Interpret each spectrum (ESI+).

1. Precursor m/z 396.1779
- High: 136.075 [C8H10NO+] 251.104 [C12H15N2O4+]
- Mid: 110.070 120.079 135.069 [C8H9NO+•] 137.079 146.060 [C9H8NO+] 191.082 [C10H11N2O2+] 206.085 [C14H10N2+•]
- Low: 86.096 [C5H12N+] 119.049 [C8H7O+] 188.074 239.109 252.109
What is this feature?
[M+H]+ of C18H25N3O7; a weak lead is Asp-Tyr-Val, CC(C)C(NC(=O)C(Cc1ccc(O)cc1)NC(=O)C(N)CC(=O)O)C(=O)O or something close to it. RT 1.9 min.
Structure candidates for C18H25N3O7 [M+H]+, most likely first: 66% Asp-Tyr-Val, CC(C)C(NC(=O)C(Cc1ccc(O)cc1)NC(=O)C(N)CC(=O)O)C(=O)O | 34% none of these

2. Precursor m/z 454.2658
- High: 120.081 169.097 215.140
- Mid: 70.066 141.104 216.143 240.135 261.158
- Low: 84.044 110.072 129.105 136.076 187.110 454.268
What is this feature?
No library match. No formula scored well. Small ions: 84.044 C4H6NO+, 70.066 C4H8N+. RT 2.0 min.

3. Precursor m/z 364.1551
- High: 136.075
- Mid: 86.097 [C5H12N+] 104.052 [C4H10NS+] 110.071 [C5H8N3+] 120.080 174.059 [C7H12NO2S+] 187.107 [C8H15N2O3+] 201.071 [C8H13N2O2S+] 249.162 [C11H25N2O2S+]
- Low: 126.057 132.079 159.096 [C7H15N2S+] 173.094 219.082
What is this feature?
Best ion formula, uncertain: C14H26N3O6S+. This spectrum alone may not be enough to confirm it. RT 2.0 min.

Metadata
Source: Mus musculus
Instrument: impact
Method: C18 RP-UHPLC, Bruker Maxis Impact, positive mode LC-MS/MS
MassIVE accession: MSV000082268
